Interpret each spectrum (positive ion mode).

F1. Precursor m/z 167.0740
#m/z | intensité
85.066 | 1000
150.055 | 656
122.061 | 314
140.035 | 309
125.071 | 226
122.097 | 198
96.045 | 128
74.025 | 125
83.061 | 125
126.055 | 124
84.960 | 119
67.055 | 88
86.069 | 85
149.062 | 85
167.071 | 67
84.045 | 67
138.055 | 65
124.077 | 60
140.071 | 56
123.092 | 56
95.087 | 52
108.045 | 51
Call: Ion formula probably C6H15O3S+. This spectrum alone may not be enough to confirm it. Much of the strong signal is not assigned to this ion. RT = 1.0 min

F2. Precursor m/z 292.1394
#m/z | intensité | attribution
70.066 | 1000 | C4H8N+
209.129 | 680 | 
274.129 | 674 | C12H20NO6+ (H2O lost)
114.092 | 521 | C6H12NO+
112.076 | 358 | C6H10NO+
292.137 | 341 | C12H22NO7+ (precursor)
275.161 | 309 | 
256.119 | 241 | C12H18NO5+ (2 H2O lost)
142.087 | 238 | C7H12NO2+
112.087 | 214 | 
246.134 | 185 | 
84.081 | 182 | C5H10N+
130.087 | 136 | C6H12NO2+
257.150 | 129 | 
275.132 | 125 | 
72.082 | 114 | C4H10N+
150.092 | 108 | C9H12NO+
143.118 | 92 | 
126.055 | 88 | C6H8NO2+
228.123 | 82 | C11H18NO4+ (CH2O2 + H2O lost)
214.108 | 81 | C10H16NO4+ (C2H6O3 lost)
97.029 | 77 | C5H5O2+
Call: Likely formula C12H21NO7 ([M+H]+, ion C12H22NO7+). Confidence 0.87. RT = 0.8 min

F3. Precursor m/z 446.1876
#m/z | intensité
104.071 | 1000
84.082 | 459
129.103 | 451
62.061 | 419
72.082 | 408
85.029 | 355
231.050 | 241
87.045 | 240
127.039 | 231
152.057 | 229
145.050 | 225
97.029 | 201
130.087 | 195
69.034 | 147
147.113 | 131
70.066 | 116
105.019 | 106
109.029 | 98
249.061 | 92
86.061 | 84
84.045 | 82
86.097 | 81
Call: Small ions: 147.113 C6H15N2O2+, 145.050 C6H9O4+, 130.087 C6H12NO2+, 129.103 C6H13N2O+, 127.039 C6H7O3+, 109.029 C6H5O2+, 105.019 C3H5O4+, 104.071 C4H10NO2+, 97.029 C5H5O2+, 87.045 C4H7O2+, 86.097 C5H12N+, 86.061 C4H8NO+, 85.029 C4H5O2+, 84.082 C5H10N+, 84.045 C4H6NO+, 72.082 C4H10N+, 70.066 C4H8N+. RT = 0.7 min

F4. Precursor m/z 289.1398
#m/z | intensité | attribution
289.140 | 1000 | C12H21N2O6+ (precursor)
272.113 | 559 | 
111.045 | 426 | C6H7O2+
87.045 | 363 | C4H7O2+
98.061 | 330 | C5H8NO+
194.082 | 317 | C10H12NO3+ (C2H9NO3 lost)
114.092 | 252 | C6H12NO+
212.092 | 222 | C10H14NO4+ (C2H7NO2 lost)
70.066 | 220 | C4H8N+
271.130 | 172 | C12H19N2O5+ (H2O lost)
128.071 | 166 | C6H10NO2+
175.087 | 158 | C10H11N2O+
126.055 | 151 | C6H8NO2+
86.061 | 149 | C4H8NO+
85.029 | 138 | C4H5O2+
217.098 | 133 | C12H13N2O2+ (H8O4 lost)
81.034 | 113 | C5H5O+
189.103 | 108 | C11H13N2O+
182.082 | 103 | C9H12NO3+
69.034 | 100 | C4H5O+
97.029 | 98 | C5H5O2+
84.081 | 98 | C5H10N+
Call: Ion formula C12H21N2O6+; adduct and structure open. Confidence 0.98. RT = 1.0 min

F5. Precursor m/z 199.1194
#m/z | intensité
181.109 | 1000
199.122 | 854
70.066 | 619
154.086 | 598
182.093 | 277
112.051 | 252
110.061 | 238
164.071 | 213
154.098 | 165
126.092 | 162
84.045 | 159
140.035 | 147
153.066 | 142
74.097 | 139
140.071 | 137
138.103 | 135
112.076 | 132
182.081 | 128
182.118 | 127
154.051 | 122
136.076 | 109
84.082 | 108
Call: Losses from the precursor: NH3 to 182.093, H2O to 181.109, CH3NO to 154.098. Small ions: 154.098 C7H12N3O+, 140.071 C7H10NO2+, 126.092 C7H12NO+, 112.076 C6H10NO+, 112.051 C4H6N3O+, 110.061 C6H8NO+, 84.082 C5H10N+, 84.045 C4H6NO+, 74.097 C4H12N+, 70.066 C4H8N+. RT = 0.8 min

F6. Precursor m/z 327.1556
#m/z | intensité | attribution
327.157 | 1000 | C15H23N2O6+ (precursor)
310.129 | 869 | 
165.103 | 458 | C9H13N2O+
237.124 | 263 | C12H17N2O3+ (C3H6O3 lost)
107.050 | 183 | C7H7O+
178.087 | 182 | C10H12NO2+
166.087 | 99 | C9H12NO2+
98.985 | 99 | 
204.087 | 81 | C8H14NO5+
292.120 | 67 | C15H18NO5+ (H2O + NH3 lost)
85.029 | 64 | C4H5O2+
164.071 | 63 | C9H10NO2+
174.077 | 62 | C7H12NO4+
70.066 | 59 | C4H8N+
238.128 | 46 | 
137.060 | 45 | C8H9O2+
190.087 | 45 | C11H12NO2+
309.117 | 44 | 
97.029 | 44 | C5H5O2+
151.076 | 43 | C9H11O2+
166.107 | 42 | 
123.045 | 40 | C7H7O2+
Call: Ion formula C15H23N2O6+; adduct and structure open. Confidence 0.96. RT = 1.0 min

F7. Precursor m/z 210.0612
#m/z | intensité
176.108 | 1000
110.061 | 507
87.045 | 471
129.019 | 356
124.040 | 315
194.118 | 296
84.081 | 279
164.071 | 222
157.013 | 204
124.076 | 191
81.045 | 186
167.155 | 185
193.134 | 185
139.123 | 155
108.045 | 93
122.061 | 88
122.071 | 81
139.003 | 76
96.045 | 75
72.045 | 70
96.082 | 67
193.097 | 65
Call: Ion formula C6H12NO7+; adduct and structure open. A better scan would help confirm this. RT = 0.8 min

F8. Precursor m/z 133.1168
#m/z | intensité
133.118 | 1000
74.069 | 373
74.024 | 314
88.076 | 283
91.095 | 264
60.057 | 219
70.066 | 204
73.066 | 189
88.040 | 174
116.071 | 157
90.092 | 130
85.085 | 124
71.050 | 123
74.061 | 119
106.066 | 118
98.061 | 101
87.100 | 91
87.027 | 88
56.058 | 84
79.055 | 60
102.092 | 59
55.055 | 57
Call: Not annotated. RT = 0.9 min

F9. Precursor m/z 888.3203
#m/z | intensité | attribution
85.029 | 1000 | C4H5O2+
187.061 | 869 | C8H11O5+
163.061 | 756 | C6H11O5+
205.071 | 693 | C8H13O6+
127.040 | 679 | C6H7O3+
145.050 | 484 | C6H9O4+
325.114 | 444 | C12H21O10+
109.029 | 399 | C6H5O2+
349.114 | 297 | C14H21O10+
97.029 | 247 | C5H5O2+
69.034 | 226 | C4H5O+
367.124 | 207 | 
81.034 | 144 | C5H5O+
331.102 | 113 | 
99.045 | 108 | C5H7O2+
511.168 | 100 | C20H31O15+
91.040 | 85 | C3H7O3+
188.064 | 78 | 
206.075 | 58 | 
326.117 | 53 | 
164.064 | 51 | 
529.178 | 50 | C20H33O16+
Call: Likely formula C32H54O27 ([M+NH4]+, ion C32H58NO27+). Confidence 0.86. RT = 0.8 min

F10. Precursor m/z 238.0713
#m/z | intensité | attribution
238.071 | 1000 | C11H12NO5+ (precursor)
109.029 | 818 | C6H5O2+
192.066 | 782 | C10H10NO3+ (CH2O2 lost)
164.071 | 533 | C9H10NO2+ (C2H2O3 lost)
154.050 | 508 | C7H8NO3+ (C4H4O2 lost)
81.034 | 247 | C5H5O+
84.045 | 178 | C4H6NO+
97.029 | 154 | C5H5O2+
193.070 | 126 | 
114.056 | 123 | C5H8NO2+
126.056 | 122 | C6H8NO2+
142.050 | 114 | C6H8NO3+ (C5H4O2 lost)
108.045 | 99 | C6H6NO+
220.081 | 98 | 
147.044 | 89 | C9H7O2+ (C2H5NO3 lost)
210.076 | 79 | C10H12NO4+ (CO lost)
165.075 | 73 | 
136.076 | 73 | C8H10NO+
110.032 | 72 | 
155.054 | 70 | 
146.060 | 69 | C9H8NO+ (C2H4O4 lost)
130.050 | 62 | C5H8NO3+
Call: Likely formula C11H11NO5 ([M+H]+, ion C11H12NO5+). Confidence 0.79. RT = 0.8 min.
Candidates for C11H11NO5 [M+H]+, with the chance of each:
  O=C(CN1C(=O)CCC1C(=O)O)c1ccco1 38%
  other 62%

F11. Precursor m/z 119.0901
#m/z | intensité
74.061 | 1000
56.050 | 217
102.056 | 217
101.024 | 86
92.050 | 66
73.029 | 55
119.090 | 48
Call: No annotation. RT = 1.0 min

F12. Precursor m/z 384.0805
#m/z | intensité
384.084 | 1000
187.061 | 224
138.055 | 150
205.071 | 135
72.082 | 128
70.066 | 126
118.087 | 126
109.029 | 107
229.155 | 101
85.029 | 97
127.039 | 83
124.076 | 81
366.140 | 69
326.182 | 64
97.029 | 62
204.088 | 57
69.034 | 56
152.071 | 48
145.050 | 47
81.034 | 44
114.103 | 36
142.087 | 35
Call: Formula candidates: C11H19N3O10P+ (86% of fragment height). Small ions: 152.071 C8H10NO2+, 145.050 C6H9O4+, 142.087 C7H12NO2+, 138.055 C7H8NO2+, 127.039 C6H7O3+, 124.076 C7H10NO+, 118.087 C5H12NO2+, 114.103 C5H12N3+, 109.029 C6H5O2+, 97.029 C5H5O2+, 85.029 C4H5O2+, 81.034 C5H5O+, 72.082 C4H10N+, 70.066 C4H8N+, 69.034 C4H5O+. RT = 0.7 min

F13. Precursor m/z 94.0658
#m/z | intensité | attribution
94.066 | 1000 | C6H8N+ (precursor)
68.050 | 98 | C4H6N+ (C2H2 lost)
67.055 | 27 | C5H7+ (HCN lost)
71.030 | 11 | 
54.035 | 10 | C3H4N+ (C3H4 lost)
79.043 | 10 | C5H5N+•
Call: Ion formula probably C6H8N+. Confidence 0.83. RT = 0.7 min

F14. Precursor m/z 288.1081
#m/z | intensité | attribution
288.109 | 1000 | C12H18NO7+ (precursor)
126.055 | 613 | C6H8NO2+
86.097 | 347 | C5H12N+
175.119 | 321 | 
108.045 | 233 | C6H6NO+
70.066 | 229 | C4H8N+
127.087 | 223 | 
84.082 | 146 | C5H10N+
116.071 | 109 | C5H10NO2+
127.040 | 104 | C6H7O3+
60.057 | 91 | 
158.093 | 74 | 
223.144 | 70 | 
85.029 | 69 | C4H5O2+
97.029 | 61 | C5H5O2+
126.092 | 57 | C7H12NO+
156.113 | 56 | 
271.131 | 53 | 
69.034 | 51 | C4H5O+
144.102 | 49 | C7H14NO2+
127.059 | 47 | 
99.045 | 47 | C5H7O2+
Call: Likely formula C12H17NO7 ([M+H]+, ion C12H18NO7+). Confidence 0.79. RT = 0.7 min

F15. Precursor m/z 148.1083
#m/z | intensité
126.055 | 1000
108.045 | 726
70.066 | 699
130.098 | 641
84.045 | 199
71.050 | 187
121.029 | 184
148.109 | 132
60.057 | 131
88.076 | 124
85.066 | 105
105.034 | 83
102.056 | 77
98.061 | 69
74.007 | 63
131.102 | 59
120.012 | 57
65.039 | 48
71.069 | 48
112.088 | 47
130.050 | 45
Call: Likely formula C5H13N3O2 ([M+H]+, ion C5H14N3O2+). RT = 0.9 min

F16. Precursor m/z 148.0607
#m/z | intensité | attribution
84.045 | 1000 | C4H6NO+ (CH2O2 + H2O lost)
88.076 | 644 | 
102.056 | 319 | C4H8NO2+ (CH2O2 lost)
70.066 | 209 | C4H8N+ (CH2O4 lost)
102.092 | 202 | 
130.050 | 189 | C5H8NO3+ (H2O lost)
88.040 | 165 | C3H6NO2+ (C2H4O2 lost)
130.098 | 160 | 
84.082 | 137 | 
108.045 | 91 | 
126.056 | 88 | 
106.050 | 87 | C3H8NO3+ (C2H2O lost)
85.048 | 77 | 
60.045 | 76 | C2H6NO+ (C3H4O3 lost)
112.076 | 68 | 
71.050 | 53 | C4H7O+ (CH3NO3 lost)
148.061 | 50 | C5H10NO4+ (precursor)
85.065 | 47 | 
89.080 | 43 | 
121.029 | 43 | 
Call: Likely formula C5H9NO4 ([M+H]+, ion C5H10NO4+). A better scan would help confirm this. Confidence 0.91. RT = 0.7 min.
Candidates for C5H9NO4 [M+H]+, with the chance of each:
  glutamic acid, NC(CCC(=O)O)C(=O)O 15%
  other 85%

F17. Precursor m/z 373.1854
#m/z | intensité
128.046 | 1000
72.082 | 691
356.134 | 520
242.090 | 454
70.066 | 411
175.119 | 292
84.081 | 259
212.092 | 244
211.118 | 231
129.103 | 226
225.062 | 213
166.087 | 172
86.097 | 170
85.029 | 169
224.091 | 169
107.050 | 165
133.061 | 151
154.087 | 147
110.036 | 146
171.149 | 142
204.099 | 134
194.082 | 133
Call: Small ions: 129.103 C6H13N2O+, 110.036 C4H4N3O+, 107.050 C7H7O+, 86.097 C5H12N+, 85.029 C4H5O2+, 84.081 C5H10N+, 72.082 C4H10N+, 70.066 C4H8N+. RT = 1.0 min

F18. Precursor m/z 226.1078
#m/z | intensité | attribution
184.061 | 1000 | C8H10NO4+ (C3H6 lost)
142.087 | 230 | C7H12NO2+ (C4H4O2 lost)
166.050 | 220 | C8H8NO3+ (C3H8O lost)
138.055 | 218 | C7H8NO2+ (C4H8O2 lost)
70.066 | 198 | C4H8N+
108.045 | 195 | C6H6NO+
122.061 | 173 | C7H8NO+
126.056 | 170 | C6H8NO2+
100.076 | 117 | C5H10NO+
185.065 | 114 | 
84.045 | 114 | C4H6NO+
211.108 | 114 | 
125.071 | 100 | 
110.061 | 86 | C6H8NO+
82.066 | 65 | C5H8N+
169.098 | 62 | 
124.076 | 58 | C7H10NO+
95.061 | 54 | 
210.076 | 47 | 
60.082 | 43 | C3H10N+
118.050 | 42 | C4H8NO3+
Call: Likely formula C11H15NO4 ([M+H]+, ion C11H16NO4+). Confidence 0.83. RT = 1.0 min

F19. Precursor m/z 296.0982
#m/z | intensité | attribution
278.123 | 1000 | 
158.082 | 829 | C7H12NO3+
278.088 | 711 | C10H16NO8+ (H2O lost)
260.116 | 667 | 
84.082 | 553 | C5H10N+
116.071 | 482 | C5H10NO2+
98.061 | 450 | C5H8NO+
97.029 | 400 | C5H5O2+
130.087 | 380 | C6H12NO2+
134.045 | 301 | C4H8NO4+
126.056 | 293 | C6H8NO2+
134.082 | 278 | C5H12NO3+
85.029 | 261 | C4H5O2+
127.039 | 253 | C6H7O3+
146.045 | 228 | C5H8NO4+
260.073 | 223 | 
88.040 | 220 | C3H6NO2+
200.093 | 217 | C9H14NO4+ (CH4O5 lost)
70.066 | 216 | C4H8N+
117.055 | 208 | C5H9O3+
138.056 | 208 | C7H8NO2+
146.082 | 207 | C6H12NO3+
Call: Ion formula probably C10H18NO9+. Confidence 0.57. RT = 0.8 min.
Candidates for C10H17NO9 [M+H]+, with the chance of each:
  O=C(O)CC(NCC(=O)C(O)C(O)C(O)CO)C(=O)O 11%
  O=C(O)CC(NCC1(O)OC(CO)C(O)C1O)C(=O)O 9%
  malyl alpha-glucosaminide, NC1C(OC(CC(=O)O)C(=O)O)OC(CO)C(O)C1O 6%
  other 74%

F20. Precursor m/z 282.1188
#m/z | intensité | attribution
150.078 | 1000 | C5H12NO4+
264.109 | 189 | C10H18NO7+ (H2O lost)
246.098 | 133 | C10H16NO6+ (2 H2O lost)
282.118 | 120 | C10H20NO8+ (precursor)
264.135 | 109 | 
72.082 | 92 | C4H10N+
144.066 | 89 | C6H10NO3+
138.056 | 79 | C7H8NO2+
132.066 | 71 | C5H10NO3+
98.061 | 68 | C5H8NO+
151.082 | 67 | 
97.029 | 65 | C5H5O2+
186.077 | 59 | C8H12NO4+ (C2H8O4 lost)
102.056 | 58 | C4H8NO2+
84.081 | 58 | C5H10N+
218.129 | 50 | 
120.066 | 49 | C4H10NO3+
86.061 | 41 | C4H8NO+
Call: Ion formula C10H20NO8+; adduct and structure open. A better scan would help confirm this. Confidence 0.97. RT = 0.7 min

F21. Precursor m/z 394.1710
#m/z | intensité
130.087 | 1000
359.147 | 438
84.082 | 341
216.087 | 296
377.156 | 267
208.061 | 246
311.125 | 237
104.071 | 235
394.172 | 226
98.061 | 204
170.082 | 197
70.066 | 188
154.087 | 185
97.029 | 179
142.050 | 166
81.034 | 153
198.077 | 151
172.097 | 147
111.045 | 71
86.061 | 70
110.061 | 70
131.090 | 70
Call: Losses from the precursor: C12H20O10 to 70.066. Small ions: 172.097 C8H14NO3+, 170.082 C8H12NO3+, 154.087 C8H12NO2+, 130.087 C6H12NO2+, 111.045 C6H7O2+, 110.061 C6H8NO+, 104.071 C4H10NO2+, 98.061 C5H8NO+, 97.029 C5H5O2+, 86.061 C4H8NO+, 84.082 C5H10N+, 81.034 C5H5O+, 70.066 C4H8N+. RT = 0.9 min

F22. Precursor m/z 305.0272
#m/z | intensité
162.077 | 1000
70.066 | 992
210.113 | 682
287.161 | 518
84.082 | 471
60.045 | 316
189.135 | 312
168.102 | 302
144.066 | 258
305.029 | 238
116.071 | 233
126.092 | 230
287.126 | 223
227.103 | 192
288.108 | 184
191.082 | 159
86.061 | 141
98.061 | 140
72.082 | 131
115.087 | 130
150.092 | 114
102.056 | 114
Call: Small ions: 102.056 C4H8NO2+, 98.061 C5H8NO+, 86.061 C4H8NO+, 84.082 C5H10N+, 72.082 C4H10N+, 70.066 C4H8N+. RT = 0.8 min

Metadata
Sample origin: Cyrtopodium glutiniferum
Acquired on: Q Exactive Plus
Study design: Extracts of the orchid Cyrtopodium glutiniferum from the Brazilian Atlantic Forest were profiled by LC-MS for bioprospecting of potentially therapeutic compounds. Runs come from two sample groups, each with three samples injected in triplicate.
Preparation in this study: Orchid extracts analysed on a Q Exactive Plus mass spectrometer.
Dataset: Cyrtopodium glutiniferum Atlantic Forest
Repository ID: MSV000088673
